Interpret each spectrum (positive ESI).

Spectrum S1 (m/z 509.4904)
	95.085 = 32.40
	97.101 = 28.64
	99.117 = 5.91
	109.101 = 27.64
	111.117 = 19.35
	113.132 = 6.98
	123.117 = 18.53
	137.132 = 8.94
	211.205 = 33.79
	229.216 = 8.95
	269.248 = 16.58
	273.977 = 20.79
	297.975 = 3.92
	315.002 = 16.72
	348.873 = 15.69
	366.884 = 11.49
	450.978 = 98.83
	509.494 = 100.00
By mass alone: 137.132 C10H17+, 123.117 C9H15+, 113.132 C8H17+, 111.117 C8H15+, 109.101 C8H13+, 99.117 C7H15+, 97.101 C7H13+, 95.085 C7H11+. No formula scored well. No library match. tR 71.0 min.

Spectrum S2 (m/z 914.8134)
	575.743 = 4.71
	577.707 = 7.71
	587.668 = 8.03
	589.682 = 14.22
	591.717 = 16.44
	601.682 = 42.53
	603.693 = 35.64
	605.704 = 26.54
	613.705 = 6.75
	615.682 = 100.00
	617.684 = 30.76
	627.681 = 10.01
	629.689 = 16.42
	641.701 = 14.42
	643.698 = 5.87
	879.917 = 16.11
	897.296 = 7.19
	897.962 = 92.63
The ion is C58H108NO6+. A better scan would help confirm this. tR 71.1 min.

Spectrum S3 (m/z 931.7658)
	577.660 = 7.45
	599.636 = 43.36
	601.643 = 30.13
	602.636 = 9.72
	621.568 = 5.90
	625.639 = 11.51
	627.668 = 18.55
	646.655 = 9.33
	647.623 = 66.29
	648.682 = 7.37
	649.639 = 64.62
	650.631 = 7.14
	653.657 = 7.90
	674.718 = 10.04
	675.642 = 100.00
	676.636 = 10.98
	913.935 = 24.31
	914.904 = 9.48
The ion is C59H104NaO6+. A better scan would help confirm this. tR 71.1 min.

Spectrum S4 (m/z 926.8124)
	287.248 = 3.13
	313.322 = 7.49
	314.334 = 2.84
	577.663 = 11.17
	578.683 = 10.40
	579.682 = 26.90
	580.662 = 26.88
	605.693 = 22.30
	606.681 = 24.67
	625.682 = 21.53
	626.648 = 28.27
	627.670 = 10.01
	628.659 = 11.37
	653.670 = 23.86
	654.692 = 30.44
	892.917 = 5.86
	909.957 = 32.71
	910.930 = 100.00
Tentative composition C59H108NO6+. tR 71.1 min.

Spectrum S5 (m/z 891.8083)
	95.085 = 35.63 (C7H11+)
	109.101 = 59.53 (C8H13+)
	135.118 = 26.67
	140.965 = 25.07
	311.240 = 33.05
	313.252 = 100.00 (C22H33O+)
	424.736 = 35.97
	456.468 = 26.54 (C33H60+•)
	568.769 = 26.59
	584.480 = 24.05
	590.525 = 43.16
	591.519 = 43.16
	593.527 = 36.76 (C36H69N2O4+)
	677.708 = 28.50
	680.280 = 32.92
	724.740 = 29.68
	800.674 = 29.34
Tentative composition C55H107N2O6+. Another ion of the same compound would help confirm this. tR 71.2 min.

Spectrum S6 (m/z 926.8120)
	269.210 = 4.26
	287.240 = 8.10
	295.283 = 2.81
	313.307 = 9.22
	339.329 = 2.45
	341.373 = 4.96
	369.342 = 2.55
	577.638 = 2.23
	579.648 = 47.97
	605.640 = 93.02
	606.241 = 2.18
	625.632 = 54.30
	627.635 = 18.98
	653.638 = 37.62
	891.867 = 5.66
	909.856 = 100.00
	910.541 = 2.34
Tentative composition C59H108NO6+. tR 71.2 min.

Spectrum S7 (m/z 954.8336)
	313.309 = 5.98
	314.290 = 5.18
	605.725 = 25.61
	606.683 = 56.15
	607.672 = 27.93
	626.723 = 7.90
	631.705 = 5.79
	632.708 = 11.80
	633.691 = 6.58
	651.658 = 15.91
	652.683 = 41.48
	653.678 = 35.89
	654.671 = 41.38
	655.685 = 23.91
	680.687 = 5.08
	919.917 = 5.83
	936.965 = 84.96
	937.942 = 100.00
Tentative composition C61H110NO6+. What was isolated is the M+2 isotope of that ion. tR 71.3 min.

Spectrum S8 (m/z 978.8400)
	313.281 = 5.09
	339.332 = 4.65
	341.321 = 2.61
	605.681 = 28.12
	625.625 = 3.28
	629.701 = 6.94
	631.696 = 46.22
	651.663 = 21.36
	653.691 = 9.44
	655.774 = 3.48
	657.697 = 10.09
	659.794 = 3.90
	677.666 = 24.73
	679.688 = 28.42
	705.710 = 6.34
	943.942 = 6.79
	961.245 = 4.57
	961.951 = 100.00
The ion is C63H112NO6+. A better scan would help confirm this. tR 71.4 min.

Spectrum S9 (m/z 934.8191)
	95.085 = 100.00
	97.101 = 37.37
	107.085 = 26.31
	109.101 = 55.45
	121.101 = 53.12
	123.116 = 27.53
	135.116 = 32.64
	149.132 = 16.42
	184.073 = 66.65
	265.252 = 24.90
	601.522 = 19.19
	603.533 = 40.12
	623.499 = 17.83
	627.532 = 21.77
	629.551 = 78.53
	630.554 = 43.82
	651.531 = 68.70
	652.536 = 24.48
By mass alone: 149.132 C11H17+, 135.116 C10H15+, 123.116 C9H15+, 121.101 C9H13+, 109.101 C8H13+, 107.085 C8H11+, 97.101 C7H13+, 95.085 C7H11+. No formula scored well. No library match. tR 71.4 min.

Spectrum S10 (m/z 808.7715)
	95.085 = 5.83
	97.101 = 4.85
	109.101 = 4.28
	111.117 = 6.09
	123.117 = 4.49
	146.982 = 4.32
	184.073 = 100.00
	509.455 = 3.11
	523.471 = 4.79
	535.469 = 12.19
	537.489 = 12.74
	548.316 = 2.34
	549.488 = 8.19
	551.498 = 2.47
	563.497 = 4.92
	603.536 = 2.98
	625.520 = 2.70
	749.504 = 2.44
By mass alone: 111.117 C8H15+, 95.085 C7H11+. No formula scored well. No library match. tR 71.6 min.

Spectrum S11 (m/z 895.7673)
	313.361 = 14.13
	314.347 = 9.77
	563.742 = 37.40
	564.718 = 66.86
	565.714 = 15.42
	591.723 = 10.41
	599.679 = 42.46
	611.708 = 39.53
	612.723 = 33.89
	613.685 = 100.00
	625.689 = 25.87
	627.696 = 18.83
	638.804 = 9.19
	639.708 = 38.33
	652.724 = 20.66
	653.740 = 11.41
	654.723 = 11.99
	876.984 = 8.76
The ion is C56H104NaO6+. A better scan would help confirm this. tR 71.6 min.

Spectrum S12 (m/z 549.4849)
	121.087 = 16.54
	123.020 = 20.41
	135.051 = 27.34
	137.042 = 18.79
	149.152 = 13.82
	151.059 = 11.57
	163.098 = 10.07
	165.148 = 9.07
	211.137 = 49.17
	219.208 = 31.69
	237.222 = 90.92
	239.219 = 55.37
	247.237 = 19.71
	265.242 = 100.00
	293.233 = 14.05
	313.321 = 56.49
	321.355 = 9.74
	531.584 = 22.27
Tentative composition C35H65O4+. Some main peaks are unassigned, so the spectrum may be mixed. tR 71.7 min.

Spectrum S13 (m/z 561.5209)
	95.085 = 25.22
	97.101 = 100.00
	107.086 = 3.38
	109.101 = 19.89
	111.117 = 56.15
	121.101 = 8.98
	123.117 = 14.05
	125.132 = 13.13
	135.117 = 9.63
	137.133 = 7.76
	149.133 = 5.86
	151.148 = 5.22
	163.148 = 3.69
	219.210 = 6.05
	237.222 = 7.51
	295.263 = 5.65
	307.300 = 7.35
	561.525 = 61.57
Ranked ion formulas (unconfirmed): C37H69O3+ (98% of fragment height). Under C37H69O3+: main product ions: 307.300 C21H39O+, 295.263 C19H35O2+, 237.222 C16H29O+, 219.210 C16H27+, 151.148 C11H19+, 149.133 C11H17+, 137.133 C10H17+, 135.117 C10H15+, 125.132 C9H17+, 123.117 C9H15+, 121.101 C9H13+, 111.117 C8H15+, 109.101 C8H13+, 97.101 C7H13+, 95.085 C7H11+. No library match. tR 71.8 min.

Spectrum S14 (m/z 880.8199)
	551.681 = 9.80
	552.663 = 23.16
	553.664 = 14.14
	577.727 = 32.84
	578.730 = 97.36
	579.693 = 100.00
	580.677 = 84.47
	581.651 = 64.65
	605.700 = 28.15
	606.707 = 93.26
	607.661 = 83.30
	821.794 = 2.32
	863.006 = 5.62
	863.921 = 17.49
Tentative composition C55H108NO6+. What was isolated is the M+2 isotope of that ion. tR 71.8 min.

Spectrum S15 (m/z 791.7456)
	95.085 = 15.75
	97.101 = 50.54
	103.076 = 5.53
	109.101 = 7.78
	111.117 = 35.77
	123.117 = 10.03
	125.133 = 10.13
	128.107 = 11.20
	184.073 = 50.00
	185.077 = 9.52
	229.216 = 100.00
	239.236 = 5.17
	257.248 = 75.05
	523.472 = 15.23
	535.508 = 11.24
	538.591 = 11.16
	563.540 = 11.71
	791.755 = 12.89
By mass alone: 128.107 C7H14NO+, 125.133 C9H17+, 123.117 C9H15+, 111.117 C8H15+, 109.101 C8H13+, 103.076 C5H11O2+, 97.101 C7H13+, 95.085 C7H11+. No formula scored well. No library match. tR 71.8 min.

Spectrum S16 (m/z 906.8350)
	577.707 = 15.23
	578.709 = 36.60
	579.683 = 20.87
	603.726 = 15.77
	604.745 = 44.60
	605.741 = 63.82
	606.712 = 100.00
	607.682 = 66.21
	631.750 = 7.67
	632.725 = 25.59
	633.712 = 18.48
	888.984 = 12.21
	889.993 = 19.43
The ion is C57H110NO6+. What was isolated is the M+2 isotope of that ion. tR 71.9 min.

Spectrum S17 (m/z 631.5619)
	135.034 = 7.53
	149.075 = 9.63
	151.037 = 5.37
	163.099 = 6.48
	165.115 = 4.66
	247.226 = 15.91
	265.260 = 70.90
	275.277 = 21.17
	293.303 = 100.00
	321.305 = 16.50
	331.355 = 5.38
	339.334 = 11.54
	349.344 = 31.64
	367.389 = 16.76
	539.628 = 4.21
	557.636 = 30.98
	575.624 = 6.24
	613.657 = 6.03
Tentative composition C41H75O4+. A better scan would help confirm this. Some main peaks are unassigned, so the spectrum may be mixed. tR 71.9 min.

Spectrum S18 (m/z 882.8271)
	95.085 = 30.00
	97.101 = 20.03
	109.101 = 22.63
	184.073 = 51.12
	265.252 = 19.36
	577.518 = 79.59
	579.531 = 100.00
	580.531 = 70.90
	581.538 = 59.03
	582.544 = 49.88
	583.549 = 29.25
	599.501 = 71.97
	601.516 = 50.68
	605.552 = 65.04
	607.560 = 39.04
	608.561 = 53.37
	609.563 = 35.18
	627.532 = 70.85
By mass alone: 109.101 C8H13+, 97.101 C7H13+, 95.085 C7H11+. No formula scored well. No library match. tR 71.9 min.

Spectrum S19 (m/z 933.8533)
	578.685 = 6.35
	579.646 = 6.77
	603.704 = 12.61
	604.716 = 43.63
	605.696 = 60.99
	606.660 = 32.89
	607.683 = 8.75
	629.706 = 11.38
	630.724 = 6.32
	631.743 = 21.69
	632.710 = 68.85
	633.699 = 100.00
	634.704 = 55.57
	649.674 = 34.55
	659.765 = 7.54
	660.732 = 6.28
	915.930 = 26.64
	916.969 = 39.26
Tentative composition C58H113N2O6+. A better scan would help confirm this. tR 72.0 min.

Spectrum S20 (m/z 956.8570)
	575.622 = 8.58
	577.650 = 4.74
	601.675 = 15.56
	603.669 = 39.97
	608.711 = 5.76
	629.678 = 27.25
	631.700 = 17.83
	633.694 = 5.65
	634.712 = 7.97
	654.672 = 7.22
	655.710 = 9.43 (C47H91+)
	657.677 = 100.00
	659.687 = 15.62
	683.734 = 8.46
	685.728 = 8.94
	921.964 = 9.42
	939.076 = 14.50
	939.932 = 69.48
The ion is C61H114NO6+. Likely class: Glycerolipids. A better scan would help confirm this. tR 72.0 min.

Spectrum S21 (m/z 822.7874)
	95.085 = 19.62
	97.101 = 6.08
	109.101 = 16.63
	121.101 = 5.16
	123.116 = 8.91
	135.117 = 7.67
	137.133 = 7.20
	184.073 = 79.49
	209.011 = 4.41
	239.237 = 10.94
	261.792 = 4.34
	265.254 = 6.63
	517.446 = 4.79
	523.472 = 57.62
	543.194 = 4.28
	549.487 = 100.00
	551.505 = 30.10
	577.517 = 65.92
By mass alone: 137.133 C10H17+, 135.117 C10H15+, 123.116 C9H15+, 121.101 C9H13+, 109.101 C8H13+, 97.101 C7H13+, 95.085 C7H11+. No formula scored well. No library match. tR 72.0 min.

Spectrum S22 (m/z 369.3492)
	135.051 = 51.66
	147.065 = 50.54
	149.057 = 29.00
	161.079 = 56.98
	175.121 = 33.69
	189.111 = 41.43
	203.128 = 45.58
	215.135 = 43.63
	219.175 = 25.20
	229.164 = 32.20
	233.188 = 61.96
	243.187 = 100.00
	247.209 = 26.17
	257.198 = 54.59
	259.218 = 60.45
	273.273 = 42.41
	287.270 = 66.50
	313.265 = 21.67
The ion is C27H45+. A better scan would help confirm this. Some main peaks are unassigned, so the spectrum may be mixed. tR 72.1 min.

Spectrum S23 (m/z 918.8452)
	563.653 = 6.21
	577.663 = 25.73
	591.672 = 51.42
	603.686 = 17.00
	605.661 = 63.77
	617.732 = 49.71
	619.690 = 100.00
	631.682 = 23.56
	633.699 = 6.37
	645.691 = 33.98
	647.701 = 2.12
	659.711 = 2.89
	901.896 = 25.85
Tentative composition C58H112NO6+. tR 72.2 min.

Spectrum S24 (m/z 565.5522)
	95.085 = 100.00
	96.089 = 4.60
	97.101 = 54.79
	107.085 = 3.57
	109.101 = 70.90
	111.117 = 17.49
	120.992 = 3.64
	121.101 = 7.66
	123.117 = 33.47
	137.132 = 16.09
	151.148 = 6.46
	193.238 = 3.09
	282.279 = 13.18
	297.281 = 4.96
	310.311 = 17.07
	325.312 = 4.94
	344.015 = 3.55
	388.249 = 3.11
By mass alone: 151.148 C11H19+, 137.132 C10H17+, 123.117 C9H15+, 121.101 C9H13+, 111.117 C8H15+, 109.101 C8H13+, 97.101 C7H13+, 95.085 C7H11+. Ranked ion formulas (unconfirmed): C37H73O3+ (68% of fragment height). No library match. tR 72.2 min.

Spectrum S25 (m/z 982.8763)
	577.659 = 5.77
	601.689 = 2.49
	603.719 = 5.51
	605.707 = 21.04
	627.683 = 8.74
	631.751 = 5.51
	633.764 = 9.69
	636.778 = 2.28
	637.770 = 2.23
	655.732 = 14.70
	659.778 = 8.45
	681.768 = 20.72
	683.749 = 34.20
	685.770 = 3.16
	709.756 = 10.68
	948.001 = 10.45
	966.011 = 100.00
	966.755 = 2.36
Tentative composition C63H116NO6+. Some main peaks are unassigned, so the spectrum may be mixed. tR 72.2 min.

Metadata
Organism: Homo sapiens
MS platform: LTQ Orbitrap Velos
This injection: material: Calu-3 2B4 cells; method: lipidomics, positive mode; time: 0 hours; treatment: MERS-CoV delta4b mutant infection
Title: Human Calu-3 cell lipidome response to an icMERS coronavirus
